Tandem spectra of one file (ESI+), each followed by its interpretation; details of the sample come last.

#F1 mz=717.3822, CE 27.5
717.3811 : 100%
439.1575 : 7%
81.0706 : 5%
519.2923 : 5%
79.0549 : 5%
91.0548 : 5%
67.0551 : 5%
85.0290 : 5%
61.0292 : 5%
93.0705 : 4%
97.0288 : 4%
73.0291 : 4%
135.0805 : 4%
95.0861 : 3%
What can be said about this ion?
Assigned ions: 439.1575 C19H28NaO10+, 91.0548 C7H7+, 81.0706 C6H9+, 79.0549 C6H7+. Likely formula C37H58O12 ([M+Na]+, ion C37H58NaO12+).

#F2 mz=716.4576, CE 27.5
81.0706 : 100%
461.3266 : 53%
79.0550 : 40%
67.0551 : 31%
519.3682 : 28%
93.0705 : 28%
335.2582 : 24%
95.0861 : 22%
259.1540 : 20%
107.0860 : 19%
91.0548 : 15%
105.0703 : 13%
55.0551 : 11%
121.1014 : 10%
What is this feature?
Fragments: 461.3266 C28H45O5+, 81.0706 C6H9+, 79.0550 C6H7+. Likely formula C37H62O12 ([M+NH4]+, ion C37H66NO12+).

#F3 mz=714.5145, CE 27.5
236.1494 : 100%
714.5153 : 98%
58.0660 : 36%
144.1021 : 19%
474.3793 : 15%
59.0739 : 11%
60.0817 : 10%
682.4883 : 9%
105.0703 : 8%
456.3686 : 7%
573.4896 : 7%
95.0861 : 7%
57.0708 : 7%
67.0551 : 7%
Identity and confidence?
Low-mass fragments fit 144.1021 C7H14NO2+, 105.0703 C8H9+, 95.0861 C7H11+.

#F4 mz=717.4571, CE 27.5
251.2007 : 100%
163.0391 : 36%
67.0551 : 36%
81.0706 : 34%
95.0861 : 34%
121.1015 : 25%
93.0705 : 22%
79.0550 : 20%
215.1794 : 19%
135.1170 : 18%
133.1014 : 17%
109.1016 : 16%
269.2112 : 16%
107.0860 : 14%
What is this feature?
Tentative composition C41H65O10+.

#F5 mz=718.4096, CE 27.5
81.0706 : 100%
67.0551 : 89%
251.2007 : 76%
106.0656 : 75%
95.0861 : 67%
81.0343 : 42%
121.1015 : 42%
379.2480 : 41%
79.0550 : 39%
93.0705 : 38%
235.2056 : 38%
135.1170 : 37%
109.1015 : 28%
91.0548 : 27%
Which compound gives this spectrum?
Low-mass fragments fit 135.1170 C10H15+, 121.1015 C9H13+, 109.1015 C8H13+, 106.0656 C7H8N+, 95.0861 C7H11+, 93.0705 C7H9+, 91.0548 C7H7+.

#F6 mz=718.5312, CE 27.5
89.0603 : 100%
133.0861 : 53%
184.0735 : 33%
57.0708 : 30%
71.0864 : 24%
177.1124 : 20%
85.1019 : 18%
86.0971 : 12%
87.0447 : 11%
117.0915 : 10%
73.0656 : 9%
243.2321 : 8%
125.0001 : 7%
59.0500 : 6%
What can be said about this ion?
Low-mass fragments fit 133.0861 C6H13O3+, 117.0915 C6H13O2+, 89.0603 C4H9O2+, 87.0447 C4H7O2+, 86.0971 C5H12N+, 85.1019 C6H13+.

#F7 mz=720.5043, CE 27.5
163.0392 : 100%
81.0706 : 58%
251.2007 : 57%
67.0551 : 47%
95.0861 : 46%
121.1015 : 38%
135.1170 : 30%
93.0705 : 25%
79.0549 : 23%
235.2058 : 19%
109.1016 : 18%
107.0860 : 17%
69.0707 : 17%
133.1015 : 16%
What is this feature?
Main product ions: 163.0392 C9H7O3+, 81.0706 C6H9+. Tentative composition C41H70NO9+.

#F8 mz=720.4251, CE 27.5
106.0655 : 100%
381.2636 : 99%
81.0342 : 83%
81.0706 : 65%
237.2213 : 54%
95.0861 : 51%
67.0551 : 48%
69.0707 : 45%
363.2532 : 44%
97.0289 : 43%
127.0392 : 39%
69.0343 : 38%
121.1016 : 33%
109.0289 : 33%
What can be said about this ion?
Formula candidates: C46H58NO6+ 0.14. Low-mass fragments fit 127.0392 C6H7O3+, 121.1016 C9H13+, 109.0289 C6H5O2+, 106.0655 C7H8N+, 97.0289 C5H5O2+, 95.0861 C7H11+, 81.0706 C6H9+, 81.0342 C5H5O+.

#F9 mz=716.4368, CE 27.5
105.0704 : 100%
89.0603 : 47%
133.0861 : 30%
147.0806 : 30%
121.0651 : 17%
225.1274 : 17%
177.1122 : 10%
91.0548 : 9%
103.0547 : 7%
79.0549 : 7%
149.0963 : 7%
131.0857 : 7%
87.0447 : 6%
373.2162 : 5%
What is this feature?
Fragments: 147.0806 C10H11O+, 121.0651 C8H9O+, 105.0704 C8H9+. Tentative composition C40H62NO10+.

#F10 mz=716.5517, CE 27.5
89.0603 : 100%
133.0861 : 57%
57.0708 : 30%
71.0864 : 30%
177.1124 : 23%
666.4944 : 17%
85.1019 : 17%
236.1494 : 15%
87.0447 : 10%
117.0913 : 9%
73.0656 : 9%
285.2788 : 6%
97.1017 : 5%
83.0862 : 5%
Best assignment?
Fragment formulas: 133.0861 C6H13O3+, 89.0603 C4H9O2+. [M+NH4]+ of C36H74O12; a weak lead is CCCCCCCCCCCCCCOCCOCCOCCOCCOCCOCCOCCOCCOCCOCCOCCO or something close to it.
Chance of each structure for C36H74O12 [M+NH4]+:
CCCCCCCCCCCCCCOCCOCCOCCOCCOCCOCCOCCOCCOCCOCCOCCO (55%)
not listed (45%)

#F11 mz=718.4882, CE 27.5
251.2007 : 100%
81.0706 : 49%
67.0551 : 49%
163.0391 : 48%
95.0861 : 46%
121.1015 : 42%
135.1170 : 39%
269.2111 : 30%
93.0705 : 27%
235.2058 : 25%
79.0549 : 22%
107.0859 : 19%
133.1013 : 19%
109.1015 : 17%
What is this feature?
Fragment formulas: 251.2007 C16H27O2+, 163.0391 C9H7O3+, 81.0706 C6H9+, 67.0551 C5H7+. Likely formula C41H64O9 ([M+NH4]+, ion C41H68NO9+).

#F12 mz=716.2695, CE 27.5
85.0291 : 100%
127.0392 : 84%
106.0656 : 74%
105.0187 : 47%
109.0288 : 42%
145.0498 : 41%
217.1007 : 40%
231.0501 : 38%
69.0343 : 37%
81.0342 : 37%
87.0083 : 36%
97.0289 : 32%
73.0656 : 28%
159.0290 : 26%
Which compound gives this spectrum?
Low-mass fragments fit 145.0498 C6H9O4+, 127.0392 C6H7O3+, 109.0288 C6H5O2+, 106.0656 C7H8N+, 105.0187 C3H5O4+, 97.0289 C5H5O2+, 87.0083 C3H3O3+, 85.0291 C4H5O2+.

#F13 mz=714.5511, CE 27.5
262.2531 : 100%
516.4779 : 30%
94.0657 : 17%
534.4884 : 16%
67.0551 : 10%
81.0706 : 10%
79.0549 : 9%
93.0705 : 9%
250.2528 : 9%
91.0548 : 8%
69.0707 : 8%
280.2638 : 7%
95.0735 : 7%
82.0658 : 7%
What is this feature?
Fragment formulas: 534.4884 C34H64NO3+, 516.4779 C34H62NO2+, 262.2531 C18H32N+, 94.0657 C6H8N+, 81.0706 C6H9+, 67.0551 C5H7+. A weak lead: HexCer 34:2;O3, C40H75NO9, [M+H]+.

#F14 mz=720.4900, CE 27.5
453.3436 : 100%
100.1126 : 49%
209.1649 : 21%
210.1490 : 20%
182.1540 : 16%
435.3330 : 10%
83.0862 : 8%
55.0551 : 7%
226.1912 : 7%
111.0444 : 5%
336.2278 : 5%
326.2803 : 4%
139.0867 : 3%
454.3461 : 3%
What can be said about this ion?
Low-mass fragments fit 100.1126 C6H14N+, 83.0862 C6H11+.

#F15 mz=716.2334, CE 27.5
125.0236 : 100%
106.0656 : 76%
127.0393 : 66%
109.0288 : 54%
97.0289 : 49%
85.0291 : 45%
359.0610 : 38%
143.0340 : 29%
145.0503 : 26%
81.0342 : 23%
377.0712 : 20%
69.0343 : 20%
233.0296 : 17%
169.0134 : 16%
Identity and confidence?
Formula candidates: C38H38NO13+ 0.43. Low-mass fragments fit 145.0503 C6H9O4+, 143.0340 C6H7O4+, 127.0393 C6H7O3+, 125.0236 C6H5O3+, 109.0288 C6H5O2+, 106.0656 C7H8N+, 97.0289 C5H5O2+, 85.0291 C4H5O2+.

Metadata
Organism listed for the study: Adiantum capillus-veneris
Instrument: Q Exactive
Study: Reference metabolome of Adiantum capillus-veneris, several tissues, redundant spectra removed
